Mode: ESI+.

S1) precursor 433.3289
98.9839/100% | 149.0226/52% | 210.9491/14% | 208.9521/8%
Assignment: Best ion formula, uncertain: C27H45O4+. Some main peaks are unassigned, so the spectrum may be mixed. Retention time: 3750 s.

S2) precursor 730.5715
392.2499/100% | 364.2335/71% | 712.6172/31% | 339.2519/25% [C20H35O4+] | 367.2954/23% [C19H44O4P+] | 589.5229/8% | 183.9664/7%
Assignment: Best ion formula, uncertain: C41H81NO7P+. Retention time: 3758 s.

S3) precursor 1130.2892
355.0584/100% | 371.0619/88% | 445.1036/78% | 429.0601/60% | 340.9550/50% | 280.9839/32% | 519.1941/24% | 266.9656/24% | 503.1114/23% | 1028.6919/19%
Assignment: Reads as siloxane background ion. A better scan would help confirm this. Confidence 0.93. Retention time: 3770 s.

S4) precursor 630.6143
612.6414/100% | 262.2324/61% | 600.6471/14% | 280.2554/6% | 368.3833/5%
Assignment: Composition C42H80NO2+; not identified further. A better scan would help confirm this. Some main peaks are unassigned, so the spectrum may be mixed. Retention time: 3777 s.

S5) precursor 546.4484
100.1117/100% [C6H14N+]
Assignment: Best ion formula, uncertain: C34H60NO4+. Confidence 0.64. Retention time: 3790 s.

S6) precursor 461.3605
149.0226/100% [C8H5O3+] | 100.1120/7% | 387.1702/6% | 255.1196/5%
Assignment: Likely formula C29H48O4 ([M+H]+, ion C29H49O4+). Confidence 0.92. Retention time: 3808 s.
Candidates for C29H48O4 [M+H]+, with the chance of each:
1-O-decyl 2-O-undecyl benzene-1,2-dicarboxylate, CCCCCCCCCCCOC(=O)c1ccccc1C(=O)OCCCCCCCCCC 16%
2-henicosoxycarbonylbenzoic acid, CCCCCCCCCCCCCCCCCCCCCOC(=O)c1ccccc1C(=O)O 10%
2-O-heptan-2-yl 1-O-tetradecyl benzene-1,2-dicarboxylate, CCCCCCCCCCCCCCOC(=O)c1ccccc1C(=O)OC(C)CCCCC 3%
other 71%

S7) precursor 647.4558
647.4573/100% [C42H64O3P+ (precursor)] | 441.2903/22% | 347.1765/9% | 591.3947/6% [C38H56O3P+ loss of C4H8] | 442.2942/6% | 385.2285/3% | 147.1165/2% [C11H15+] | 403.2390/2% [C24H36O3P+] | 592.3986/2% | 291.1137/2% [C16H20O3P+]
Assignment: [M+H]+ of C42H63O3P; a weak lead is Irgafos 168, CC(C)(C)c1ccc(OP(Oc2ccc(C(C)(C)C)cc2C(C)(C)C)Oc2ccc(C(C)(C)C)cc2C(C)(C)C)c(C(C)(C)C)c1 or something close to it. Class: Benzene and substituted derivatives. Confidence 0.50. Retention time: 3811 s.
Candidates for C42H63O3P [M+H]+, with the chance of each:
Irgafos 168, CC(C)(C)c1ccc(OP(Oc2ccc(C(C)(C)C)cc2C(C)(C)C)Oc2ccc(C(C)(C)C)cc2C(C)(C)C)c(C(C)(C)C)c1 38%
tris(3,5-ditert-butylphenyl) phosphite, CC(C)(C)c1cc(OP(Oc2cc(C(C)(C)C)cc(C(C)(C)C)c2)Oc2cc(C(C)(C)C)cc(C(C)(C)C)c2)cc(C(C)(C)C)c1 3%
other 59%

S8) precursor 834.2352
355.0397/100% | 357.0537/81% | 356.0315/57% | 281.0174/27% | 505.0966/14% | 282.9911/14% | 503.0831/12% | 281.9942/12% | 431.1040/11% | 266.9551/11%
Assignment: Reads as siloxane background ion. A better scan would help confirm this. Confidence 0.93. Retention time: 3819 s.

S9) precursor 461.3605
149.0226/100% [C8H5O3+] | 255.1190/5% | 387.1713/5%
Assignment: Likely formula C29H48O4 ([M+H]+, ion C29H49O4+). Class: Benzene and substituted derivatives. Confidence 0.91. Retention time: 3870 s.
Candidates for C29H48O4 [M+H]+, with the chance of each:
1-O-decyl 2-O-undecyl benzene-1,2-dicarboxylate, CCCCCCCCCCCOC(=O)c1ccccc1C(=O)OCCCCCCCCCC 16%
2-henicosoxycarbonylbenzoic acid, CCCCCCCCCCCCCCCCCCCCCOC(=O)c1ccccc1C(=O)O 10%
2-O-heptan-2-yl 1-O-tetradecyl benzene-1,2-dicarboxylate, CCCCCCCCCCCCCCOC(=O)c1ccccc1C(=O)OC(C)CCCCC 3%
other 71%

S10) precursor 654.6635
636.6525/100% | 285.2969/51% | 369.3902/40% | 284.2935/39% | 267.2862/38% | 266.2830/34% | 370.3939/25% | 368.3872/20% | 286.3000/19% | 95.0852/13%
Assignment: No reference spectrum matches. No formula scored well. Precursor loses H2O to 636.6525. By mass alone: 95.0852 C7H11+. Retention time: 3903 s.

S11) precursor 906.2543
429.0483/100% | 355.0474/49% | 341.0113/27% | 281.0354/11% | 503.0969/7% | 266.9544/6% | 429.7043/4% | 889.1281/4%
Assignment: Reads as siloxane background ion. A better scan would help confirm this. Confidence 0.93. Retention time: 3910 s.

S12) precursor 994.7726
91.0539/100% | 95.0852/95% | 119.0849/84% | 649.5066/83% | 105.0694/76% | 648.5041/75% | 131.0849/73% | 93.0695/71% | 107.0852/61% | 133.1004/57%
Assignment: Best ion formula, uncertain: C65H102NO6+. What was isolated is the M+2 isotope of that ion. Confidence 0.67. Retention time: 4022 s.

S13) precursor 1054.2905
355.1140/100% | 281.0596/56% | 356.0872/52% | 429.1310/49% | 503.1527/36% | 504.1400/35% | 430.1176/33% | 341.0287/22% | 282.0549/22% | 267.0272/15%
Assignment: Reads as siloxane background ion. A better scan would help confirm this. Confidence 0.93. Retention time: 4041 s.

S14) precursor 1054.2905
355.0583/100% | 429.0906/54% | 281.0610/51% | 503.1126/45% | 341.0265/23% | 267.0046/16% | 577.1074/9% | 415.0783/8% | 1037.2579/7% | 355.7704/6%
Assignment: Reads as siloxane background ion. A better scan would help confirm this. Confidence 0.93. Retention time: 4041 s.

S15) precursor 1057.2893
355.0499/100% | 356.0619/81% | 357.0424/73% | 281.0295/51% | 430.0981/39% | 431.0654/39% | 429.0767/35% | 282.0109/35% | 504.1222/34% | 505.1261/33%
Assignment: Reads as siloxane background ion. A better scan would help confirm this. Confidence 0.93. Retention time: 4042 s.

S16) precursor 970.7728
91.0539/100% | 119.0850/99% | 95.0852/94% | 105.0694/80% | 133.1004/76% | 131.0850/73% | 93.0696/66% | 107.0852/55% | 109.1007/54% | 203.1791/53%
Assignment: Best ion formula, uncertain: C63H102NO6+. Retention time: 4045 s.

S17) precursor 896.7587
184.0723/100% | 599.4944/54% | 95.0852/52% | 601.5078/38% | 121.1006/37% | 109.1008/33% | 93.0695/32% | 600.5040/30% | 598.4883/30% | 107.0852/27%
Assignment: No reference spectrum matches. No formula scored well. By mass alone: 121.1006 C9H13+, 109.1008 C8H13+, 107.0852 C8H11+, 95.0852 C7H11+, 93.0695 C7H9+. Retention time: 4070 s.

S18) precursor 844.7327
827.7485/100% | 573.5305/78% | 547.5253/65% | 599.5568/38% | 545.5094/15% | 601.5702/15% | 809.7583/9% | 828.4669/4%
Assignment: Composition C53H98NO6+; not identified further. A better scan would help confirm this. Retention time: 4081 s.

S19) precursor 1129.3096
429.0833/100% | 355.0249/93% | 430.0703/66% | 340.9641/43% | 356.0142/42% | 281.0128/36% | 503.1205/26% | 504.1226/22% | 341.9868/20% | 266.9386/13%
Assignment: Reads as siloxane background ion. A better scan would help confirm this. Confidence 0.93. Retention time: 4090 s.

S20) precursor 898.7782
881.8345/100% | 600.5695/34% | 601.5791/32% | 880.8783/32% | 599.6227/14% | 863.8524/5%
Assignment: Composition C57H104NO6+; not identified further. A better scan would help confirm this. Some main peaks are unassigned, so the spectrum may be mixed. Retention time: 4097 s.

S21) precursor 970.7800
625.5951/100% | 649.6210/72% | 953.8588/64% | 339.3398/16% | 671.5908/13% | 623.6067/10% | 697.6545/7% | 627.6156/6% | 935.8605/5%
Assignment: Best ion formula, uncertain: C63H104NO6+. Retention time: 4106 s.

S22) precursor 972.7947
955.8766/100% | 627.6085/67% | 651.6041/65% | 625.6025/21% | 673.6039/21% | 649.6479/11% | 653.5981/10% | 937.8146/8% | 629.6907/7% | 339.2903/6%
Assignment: Best ion formula, uncertain: C63H106NO6+. Retention time: 4129 s.

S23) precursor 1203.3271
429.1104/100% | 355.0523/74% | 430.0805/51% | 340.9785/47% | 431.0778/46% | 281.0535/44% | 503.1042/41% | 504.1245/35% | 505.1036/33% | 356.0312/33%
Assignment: Reads as siloxane background ion. A better scan would help confirm this. Confidence 0.93. Retention time: 4129 s.

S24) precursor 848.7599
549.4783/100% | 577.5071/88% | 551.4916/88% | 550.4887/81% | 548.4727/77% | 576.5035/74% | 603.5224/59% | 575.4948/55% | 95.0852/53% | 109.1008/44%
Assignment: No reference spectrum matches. No formula scored well. By mass alone: 109.1008 C8H13+, 95.0852 C7H11+. Retention time: 4134 s.

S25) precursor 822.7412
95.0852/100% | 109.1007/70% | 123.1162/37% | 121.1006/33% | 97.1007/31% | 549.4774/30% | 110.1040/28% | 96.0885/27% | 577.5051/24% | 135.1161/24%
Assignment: Best ion formula, uncertain: C51H98NO6+. What was isolated is the M+2 isotope of that ion. Confidence 0.75. Retention time: 4135 s.

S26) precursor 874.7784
857.8323/100% | 575.5721/65% [C39H75O2+] | 603.6035/57% [C41H79O2+] | 602.6213/56% [C41H80NO+] | 574.6048/54% | 576.6051/40% [C39H78NO+] | 577.6014/36% | 856.8684/19% | 601.6230/19% [C42H81O+] | 573.5776/17%
Assignment: Composition C55H104NO6+; not identified further. Class: Glycerolipids. A better scan would help confirm this. Confidence 0.90. Retention time: 4138 s.

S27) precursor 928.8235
95.0853/100% [C7H11+] | 109.1008/57% [C8H13+] | 91.0539/49% [C7H7+] | 602.5190/45% | 646.4844/45% | 648.5012/45% | 121.1005/43% [C9H13+] | 93.0697/43% [C7H9+] | 624.5048/40% | 119.0851/37% [C9H11+]
Assignment: Likely formula C59H106O6 ([M+NH4]+, ion C59H110NO6+). Confidence 0.85. Retention time: 4147 s.

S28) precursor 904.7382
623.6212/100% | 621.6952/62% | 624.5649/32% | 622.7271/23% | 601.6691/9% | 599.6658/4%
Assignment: Best ion formula, uncertain: C57H100NaO6+. What was isolated is the M+1 isotope of that ion. Retention time: 4153 s.

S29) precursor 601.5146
95.0853/100% [C7H11+] | 109.1009/57% [C8H13+] | 121.1008/47% [C9H13+] | 135.1164/36% [C10H15+] | 93.0697/36% [C7H9+] | 107.0853/30% [C8H11+] | 123.1165/27% [C9H15+] | 97.1010/25% [C7H13+] | 149.1320/17% [C11H17+] | 133.1007/15% [C10H13+]
Assignment: Likely formula C39H70O5 ([M+H-H2O]+, ion C39H69O4+). Confidence 0.82. Retention time: 4157 s.

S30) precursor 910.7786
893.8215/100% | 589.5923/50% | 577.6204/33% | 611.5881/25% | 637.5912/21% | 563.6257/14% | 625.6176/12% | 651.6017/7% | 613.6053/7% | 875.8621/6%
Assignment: Best ion formula, uncertain: C58H104NO6+. Retention time: 4158 s.

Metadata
Organism: Mus musculus
Instrument: LTQ Orbitrap Velos Pro
Preparation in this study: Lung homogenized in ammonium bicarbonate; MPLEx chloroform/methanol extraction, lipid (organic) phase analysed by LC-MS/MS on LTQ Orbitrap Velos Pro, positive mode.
Material: lung
Method: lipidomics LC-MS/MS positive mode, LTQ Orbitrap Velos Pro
Time: 7 days
Data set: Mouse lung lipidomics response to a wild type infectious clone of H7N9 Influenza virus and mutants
